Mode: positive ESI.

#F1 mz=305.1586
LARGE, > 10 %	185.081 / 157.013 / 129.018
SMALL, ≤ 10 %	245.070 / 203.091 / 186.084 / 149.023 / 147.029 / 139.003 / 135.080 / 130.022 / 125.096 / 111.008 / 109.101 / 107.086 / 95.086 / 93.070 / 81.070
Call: Tentatively 5-butoxy-3-butoxycarbonyl-3-hydroxy-5-oxopentanoic acid, CCCCOC(=O)CC(O)(CC(=O)O)C(=O)OCCCC or a related isomer (C14H24O7, [M+H]+). Class: Carboxylic acids and derivatives. tR 4.9 min.
Peaks:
  129.018: C5H5O4+
  157.013: C6H5O5+
  185.081: C9H13O4+
Ranked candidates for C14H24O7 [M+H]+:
  5-butoxy-3-butoxycarbonyl-3-hydroxy-5-oxopentanoic acid, CCCCOC(=O)CC(O)(CC(=O)O)C(=O)OCCCC (0.36)
  1,3-Dibutyl citrate, CCCCOC(=O)CC(O)(CC(=O)OCCCC)C(=O)O (0.22)
  CCCCOC(=O)CC(O)(CC(=O)OCC)C(=O)OCC (0.03)
  not listed (0.39)

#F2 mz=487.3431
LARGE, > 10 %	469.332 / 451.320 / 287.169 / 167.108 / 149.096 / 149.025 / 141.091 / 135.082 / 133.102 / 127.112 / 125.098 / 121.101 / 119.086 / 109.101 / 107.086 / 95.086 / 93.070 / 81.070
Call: Tentative composition C30H47O5+. A better scan would help confirm this. tR 4.9 min.
Peaks:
  81.070: C6H9+
  93.070: C7H9+
  95.086: C7H11+
  107.086: C8H11+
  109.101: C8H13+
  119.086: C9H11+
  127.112: C8H15O+
  133.102: C10H13+
  141.091: C8H13O2+
  149.096: C10H13O+
  451.320: C30H43O3+ loss of 2 H2O
  469.332: C30H45O4+ loss of H2O

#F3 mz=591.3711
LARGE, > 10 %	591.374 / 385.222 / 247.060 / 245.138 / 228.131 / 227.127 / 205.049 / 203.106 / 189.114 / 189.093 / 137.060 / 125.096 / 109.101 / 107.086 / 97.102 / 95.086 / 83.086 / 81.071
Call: Fragments with one fitting formula: 109.101 C8H13+, 107.086 C8H11+, 97.102 C7H13+, 95.086 C7H11+, 83.086 C6H11+, 81.071 C6H9+. No confident formula. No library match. tR 4.9 min.

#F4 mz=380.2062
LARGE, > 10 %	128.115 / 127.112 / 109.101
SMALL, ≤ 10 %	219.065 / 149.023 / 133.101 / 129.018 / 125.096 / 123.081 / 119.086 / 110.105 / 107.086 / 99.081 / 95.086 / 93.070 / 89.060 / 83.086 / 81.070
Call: Likely formula C20H26O6 ([M+NH4]+, ion C20H30NO6+). Class: Benzene and substituted derivatives. tR 4.9 min.
Peaks:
  83.086: C6H11+
  109.101: C8H13+
  127.112: C8H15O+
  129.018: C5H5O4+
  149.023: C8H5O3+
  219.065: C12H11O4+

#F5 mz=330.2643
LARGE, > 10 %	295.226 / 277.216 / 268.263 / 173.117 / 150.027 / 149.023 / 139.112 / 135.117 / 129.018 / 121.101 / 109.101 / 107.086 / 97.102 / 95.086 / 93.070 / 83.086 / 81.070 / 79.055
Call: Likely formula C18H32O4 ([M+NH4]+, ion C18H36NO4+). tR 4.9 min.
Peaks:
  79.055: C6H7+
  81.070: C6H9+
  83.086: C6H11+
  93.070: C7H9+
  95.086: C7H11+
  97.102: C7H13+
  107.086: C8H11+
  109.101: C8H13+
  129.018: C5H5O4+
  135.117: C10H15+
  139.112: C9H15O+
  173.117: C9H17O3+
  268.263: C17H34NO+ loss of CH2O3
  277.216: C18H29O2+ loss of 2 H2O + NH3
  295.226: C18H31O3+ loss of H2O + NH3

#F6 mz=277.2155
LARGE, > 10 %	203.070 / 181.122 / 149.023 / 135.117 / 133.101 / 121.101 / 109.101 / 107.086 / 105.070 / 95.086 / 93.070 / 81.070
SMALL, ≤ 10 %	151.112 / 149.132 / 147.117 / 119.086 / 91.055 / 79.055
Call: Ion formula C18H29O2+; adduct and structure open. tR 4.9 min.
Peaks:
  79.055: C6H7+
  81.070: C6H9+
  91.055: C7H7+
  93.070: C7H9+
  95.086: C7H11+
  105.070: C8H9+
  107.086: C8H11+
  109.101: C8H13+
  119.086: C9H11+
  133.101: C10H13+
  135.117: C10H15+
  147.117: C11H15+
  149.132: C11H17+
  151.112: C10H15O+
  181.122: C11H17O2+ loss of C7H12

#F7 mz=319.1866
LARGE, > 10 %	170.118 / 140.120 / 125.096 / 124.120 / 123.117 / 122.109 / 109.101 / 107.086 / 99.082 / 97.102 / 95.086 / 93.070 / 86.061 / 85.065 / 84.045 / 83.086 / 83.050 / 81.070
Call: Likely formula C14H23NO6 ([M+NH4]+, ion C14H27N2O6+). Another ion of the same compound would help confirm this. tR 4.9 min.
Peaks:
  81.070: C6H9+
  83.050: C5H7O+
  83.086: C6H11+
  84.045: C4H6NO+
  85.065: C5H9O+
  86.061: C4H8NO+
  93.070: C7H9+
  95.086: C7H11+
  97.102: C7H13+
  107.086: C8H11+
  109.101: C8H13+
  123.117: C9H15+
  170.118: C9H16NO2+

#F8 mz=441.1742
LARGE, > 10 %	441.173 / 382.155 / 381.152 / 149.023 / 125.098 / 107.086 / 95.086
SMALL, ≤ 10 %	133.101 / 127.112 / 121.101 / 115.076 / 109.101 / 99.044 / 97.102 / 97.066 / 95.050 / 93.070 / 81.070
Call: Fragments with one fitting formula: 133.101 C10H13+, 127.112 C8H15O+, 115.076 C6H11O2+, 109.101 C8H13+, 107.086 C8H11+, 99.044 C5H7O2+, 97.102 C7H13+, 95.086 C7H11+, 95.050 C6H7O+, 93.070 C7H9+, 81.070 C6H9+. No confident formula. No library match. tR 5.0 min.

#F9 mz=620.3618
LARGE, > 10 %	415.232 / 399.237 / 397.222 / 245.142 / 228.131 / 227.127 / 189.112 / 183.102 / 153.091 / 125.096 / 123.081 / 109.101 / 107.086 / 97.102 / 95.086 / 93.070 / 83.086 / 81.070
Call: Tentative composition C30H54NO12+. tR 5.0 min.
Peaks:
  81.070: C6H9+
  83.086: C6H11+
  93.070: C7H9+
  95.086: C7H11+
  97.102: C7H13+
  107.086: C8H11+
  109.101: C8H13+
  153.091: C9H13O2+
  183.102: C10H15O3+
  189.112: C9H17O4+
  227.127: C12H19O4+
  397.222: C21H33O7+
  399.237: C21H35O7+
  415.232: C21H35O8+

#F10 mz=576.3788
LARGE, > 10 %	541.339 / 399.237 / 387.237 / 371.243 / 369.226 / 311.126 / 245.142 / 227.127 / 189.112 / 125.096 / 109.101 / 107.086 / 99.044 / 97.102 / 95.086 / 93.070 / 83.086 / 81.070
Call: Tentative composition C26H58NO10S+. This spectrum alone may not be enough to confirm it. tR 5.0 min.
Peaks:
  81.070: C6H9+
  83.086: C6H11+
  93.070: C7H9+
  95.086: C7H11+
  97.102: C7H13+
  99.044: C5H7O2+
  107.086: C8H11+
  109.101: C8H13+
  189.112: C9H17O4+
  227.127: C12H19O4+
  245.142: C15H19NO2+•
  541.339: C26H53O9S+ loss of H2O + NH3

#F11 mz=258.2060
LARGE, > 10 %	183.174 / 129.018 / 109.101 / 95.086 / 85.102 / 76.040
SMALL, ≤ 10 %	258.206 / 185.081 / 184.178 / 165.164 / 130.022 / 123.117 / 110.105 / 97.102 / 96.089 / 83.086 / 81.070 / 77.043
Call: Likely N-Lauroylglycine, CCCCCCCCCCCC(=O)NCC(=O)O or a close isomer (C14H27NO3, [M+H]+). Class: Carboxylic acids and derivatives. tR 5.0 min.
Peaks:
  76.040: C2H6NO2+
  81.070: C6H9+
  83.086: C6H11+
  85.102: C6H13+
  95.086: C7H11+
  109.101: C8H13+
  183.174: C12H23O+ loss of C2H5NO2
  258.206: precursor
Ranked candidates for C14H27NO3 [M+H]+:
  N-Lauroylglycine, CCCCCCCCCCCC(=O)NCC(=O)O (0.86)
  not listed (0.14)

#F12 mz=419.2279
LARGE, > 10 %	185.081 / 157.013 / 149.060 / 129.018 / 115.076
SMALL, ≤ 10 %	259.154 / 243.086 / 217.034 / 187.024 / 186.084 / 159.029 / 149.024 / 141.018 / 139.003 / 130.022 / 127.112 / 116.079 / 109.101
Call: Tentatively CCCCOC(=O)COC(=O)CC(O)(CC(=O)OCCCC)C(=O)OCCCC or a related isomer (C20H34O9, [M+H]+). Class: Carboxylic acids and derivatives. tR 5.0 min.
Peaks:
  115.076: C6H11O2+
  127.112: C8H15O+
  129.018: C5H5O4+
  149.060: C9H9O2+
  157.013: C6H5O5+
  185.081: C9H13O4+
  187.024: C7H7O6+
  217.034: C8H9O7+
Ranked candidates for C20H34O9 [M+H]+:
  CCCCOC(=O)COC(=O)CC(O)(CC(=O)OCCCC)C(=O)OCCCC (0.10)
  CCCCOC(=O)COC(=O)C(O)(CC(=O)OCCCC)CC(=O)OCCCC (0.06)
  not listed (0.84)

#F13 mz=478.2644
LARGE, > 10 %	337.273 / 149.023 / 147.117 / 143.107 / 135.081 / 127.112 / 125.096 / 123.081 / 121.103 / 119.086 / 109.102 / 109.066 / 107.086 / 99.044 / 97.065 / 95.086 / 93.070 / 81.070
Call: Candidate ion formulas, none certain: C22H40NO10+ (score 0.80, explains 87%). The first would be C22H36O10 as [M+NH4]+. Assuming C22H40NO10+: fragment formulas: 337.273 C21H37O3+, 149.023 C8H5O3+, 147.117 C11H15+, 143.107 C8H15O2+, 127.112 C8H15O+, 119.086 C9H11+, 109.102 C8H13+, 107.086 C8H11+, 99.044 C5H7O2+, 97.065 C6H9O+, 95.086 C7H11+, 93.070 C7H9+, 81.070 C6H9+. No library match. tR 5.1 min.

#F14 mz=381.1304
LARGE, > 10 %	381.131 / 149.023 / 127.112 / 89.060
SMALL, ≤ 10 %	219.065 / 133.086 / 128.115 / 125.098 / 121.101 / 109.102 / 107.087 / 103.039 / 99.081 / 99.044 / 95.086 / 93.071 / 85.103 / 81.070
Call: Tentatively Triethylene glycol dibenzoate, O=C(OCCOCCOCCOC(=O)c1ccccc1)c1ccccc1 (C20H22O6, [M+Na]+). Another ion of the same compound would help confirm this. tR 5.1 min.
Peaks:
  81.070: C6H9+
  89.060: C4H9O2+
  95.086: C7H11+
  99.044: C5H7O2+
  99.081: C6H11O+
  103.039: C4H7O3+
  109.102: C8H13+
  127.112: C8H15O+
  133.086: C6H13O3+
  149.023: C8H5O3+
  219.065: C12H11O4+
  381.131: precursor

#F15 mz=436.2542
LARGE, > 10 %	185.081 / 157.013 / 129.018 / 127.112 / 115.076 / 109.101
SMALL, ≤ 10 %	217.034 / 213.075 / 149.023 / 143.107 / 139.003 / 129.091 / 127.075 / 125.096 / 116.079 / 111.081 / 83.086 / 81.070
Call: Tentatively CCCCOC(=O)COC(=O)CC(O)(CC(=O)OCCCC)C(=O)OCCCC or a related isomer (C20H34O9, [M+NH4]+). Class: Carboxylic acids and derivatives. tR 5.1 min.
Peaks:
  83.086: C6H11+
  109.101: C8H13+
  115.076: C6H11O2+
  127.075: C7H11O2+
  127.112: C8H15O+
  129.018: C5H5O4+
  129.091: C7H13O2+
  149.023: C8H5O3+
  157.013: C6H5O5+
  185.081: C9H13O4+
  217.034: C8H9O7+

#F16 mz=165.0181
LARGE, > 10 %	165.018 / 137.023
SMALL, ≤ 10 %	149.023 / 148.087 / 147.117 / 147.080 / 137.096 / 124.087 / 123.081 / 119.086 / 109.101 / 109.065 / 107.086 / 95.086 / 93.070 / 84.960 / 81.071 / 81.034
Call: Likely formula C8H4O4 ([M+H]+, ion C8H5O4+). tR 5.1 min.

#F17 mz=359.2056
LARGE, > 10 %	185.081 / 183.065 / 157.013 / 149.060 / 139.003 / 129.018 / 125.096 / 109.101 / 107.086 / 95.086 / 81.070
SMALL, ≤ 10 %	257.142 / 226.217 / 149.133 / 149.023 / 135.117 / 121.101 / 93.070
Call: Tentative composition C18H31O7+. tR 5.1 min.
Peaks:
  81.070: C6H9+
  93.070: C7H9+
  95.086: C7H11+
  107.086: C8H11+
  109.101: C8H13+
  129.018: C5H5O4+
  135.117: C10H15+
  149.023: C8H5O3+
  149.060: C9H9O2+
  149.133: C11H17+
  157.013: C6H5O5+
  183.065: C9H11O4+
  185.081: C9H13O4+

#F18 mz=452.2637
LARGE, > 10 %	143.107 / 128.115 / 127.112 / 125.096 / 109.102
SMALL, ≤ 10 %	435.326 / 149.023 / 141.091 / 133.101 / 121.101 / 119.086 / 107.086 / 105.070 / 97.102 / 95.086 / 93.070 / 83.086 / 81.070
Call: Likely formula C24H34O7 ([M+NH4]+, ion C24H38NO7+). Another ion of the same compound would help confirm this. tR 5.1 min.
Peaks:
  81.070: C6H9+
  83.086: C6H11+
  95.086: C7H11+
  97.102: C7H13+
  107.086: C8H11+
  109.102: C8H13+
  127.112: C8H15O+
  143.107: C8H15O2+
  149.023: C8H5O3+

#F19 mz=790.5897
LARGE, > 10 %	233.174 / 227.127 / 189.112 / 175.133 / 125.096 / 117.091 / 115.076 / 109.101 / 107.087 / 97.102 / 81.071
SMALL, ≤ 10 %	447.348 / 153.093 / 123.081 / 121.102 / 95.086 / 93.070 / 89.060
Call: Tentatively CC(O)COC(C)COC(C)COC(C)COC(C)COC(C)COC(C)COC(C)COC(C)COC(C)COC(C)COC(C)COC(C)CO (C39H80O14, [M+NH4]+). Class: Organooxygen compounds. A better scan would help confirm this. tR 5.2 min.
Peaks:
  89.060: C4H9O2+
  93.070: C7H9+
  95.086: C7H11+
  97.102: C7H13+
  109.101: C8H13+
  115.076: C6H11O2+
  117.091: C6H13O2+
  175.133: C9H19O3+
  189.112: C9H17O4+
  227.127: C12H19O4+
  233.174: C12H25O4+
Ranked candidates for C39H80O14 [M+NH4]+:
  CC(O)COC(C)COC(C)COC(C)COC(C)COC(C)COC(C)COC(C)COC(C)COC(C)COC(C)COC(C)COC(C)CO (0.67)
  not listed (0.33)

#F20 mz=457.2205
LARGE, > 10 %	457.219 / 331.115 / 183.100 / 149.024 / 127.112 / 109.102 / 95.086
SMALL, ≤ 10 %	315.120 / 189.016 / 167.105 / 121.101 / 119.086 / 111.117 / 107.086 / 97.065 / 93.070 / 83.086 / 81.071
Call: Likely formula C24H34O7 ([M+Na]+, ion C24H34NaO7+). tR 5.2 min.
Peaks:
  81.071: C6H9+
  83.086: C6H11+
  93.070: C7H9+
  95.086: C7H11+
  97.065: C6H9O+
  107.086: C8H11+
  109.102: C8H13+
  111.117: C8H15+
  119.086: C9H11+
  127.112: C8H15O+
  149.024: C8H5O3+
  167.105: C8H16NaO2+
  183.100: C8H16NaO3+
  189.016: C8H6NaO4+
  315.120: C16H20NaO5+
  331.115: C16H20NaO6+
  457.219: precursor

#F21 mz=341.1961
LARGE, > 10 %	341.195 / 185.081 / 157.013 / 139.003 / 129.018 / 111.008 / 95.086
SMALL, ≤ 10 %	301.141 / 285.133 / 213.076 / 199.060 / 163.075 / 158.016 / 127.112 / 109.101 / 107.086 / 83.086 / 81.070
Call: Tentative composition C18H29O6+. tR 5.2 min.
Peaks:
  81.070: C6H9+
  83.086: C6H11+
  95.086: C7H11+
  107.086: C8H11+
  109.101: C8H13+
  111.008: C5H3O3+
  127.112: C8H15O+
  129.018: C5H5O4+
  157.013: C6H5O5+
  163.075: C10H11O2+
  185.081: C9H13O4+
  199.060: C9H11O5+
  213.076: C10H13O5+
  285.133: C14H21O6+ loss of C4H8
  341.195: precursor

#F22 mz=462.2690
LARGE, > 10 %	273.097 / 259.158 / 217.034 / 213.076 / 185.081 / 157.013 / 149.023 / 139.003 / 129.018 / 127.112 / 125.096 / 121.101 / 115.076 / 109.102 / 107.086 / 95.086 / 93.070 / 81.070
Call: Tentative composition C22H40NO9+. tR 5.2 min.
Peaks:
  81.070: C6H9+
  93.070: C7H9+
  95.086: C7H11+
  107.086: C8H11+
  109.102: C8H13+
  115.076: C6H11O2+
  127.112: C8H15O+
  129.018: C5H5O4+
  149.023: C8H5O3+
  157.013: C6H5O5+
  185.081: C9H13O4+
  213.076: C10H13O5+
  217.034: C8H9O7+
  273.097: C12H17O7+

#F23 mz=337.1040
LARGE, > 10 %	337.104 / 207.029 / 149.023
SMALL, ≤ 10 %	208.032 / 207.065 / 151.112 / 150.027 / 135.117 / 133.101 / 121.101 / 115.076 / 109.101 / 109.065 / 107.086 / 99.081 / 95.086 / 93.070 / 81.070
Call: Likely formula C18H18O5 ([M+Na]+, ion C18H18NaO5+). A better scan would help confirm this. tR 5.2 min.
Peaks:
  149.023: C8H5O3+
  207.029: C10H7O5+
  337.104: precursor

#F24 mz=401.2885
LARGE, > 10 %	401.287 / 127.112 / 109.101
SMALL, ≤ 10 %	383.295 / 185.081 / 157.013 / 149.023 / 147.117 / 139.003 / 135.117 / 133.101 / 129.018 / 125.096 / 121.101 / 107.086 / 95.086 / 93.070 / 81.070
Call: Fragments with one fitting formula: 147.117 C11H15+, 135.117 C10H15+, 133.101 C10H13+, 129.018 C5H5O4+, 127.112 C8H15O+, 109.101 C8H13+, 107.086 C8H11+, 95.086 C7H11+, 93.070 C7H9+, 81.070 C6H9+. No confident formula. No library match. tR 5.3 min.

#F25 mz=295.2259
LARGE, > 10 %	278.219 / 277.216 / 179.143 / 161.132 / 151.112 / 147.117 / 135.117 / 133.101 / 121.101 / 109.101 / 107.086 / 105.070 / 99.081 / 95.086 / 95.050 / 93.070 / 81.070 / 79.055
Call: A weak lead: FA 18:3;O, C18H30O3, [M+H]+. tR 5.3 min.
Peaks:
  79.055: C6H7+
  81.070: C6H9+
  93.070: C7H9+
  95.050: C6H7O+
  95.086: C7H11+
  99.081: C6H11O+
  105.070: C8H9+
  107.086: C8H11+
  109.101: C8H13+
  133.101: C10H13+
  135.117: C10H15+
  147.117: C11H15+
  151.112: C10H15O+
  161.132: C12H17+
  179.143: C12H19O+
  277.216: C18H29O2+ loss of H2O

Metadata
Source given for the study: Bike
Mass spectrometer: Q Exactive
Preparation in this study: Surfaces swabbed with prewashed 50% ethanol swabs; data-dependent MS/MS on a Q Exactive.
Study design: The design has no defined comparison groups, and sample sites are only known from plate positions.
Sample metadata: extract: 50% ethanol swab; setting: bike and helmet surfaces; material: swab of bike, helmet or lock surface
Project: Wide MS Course Human Habitat Group 1
Repository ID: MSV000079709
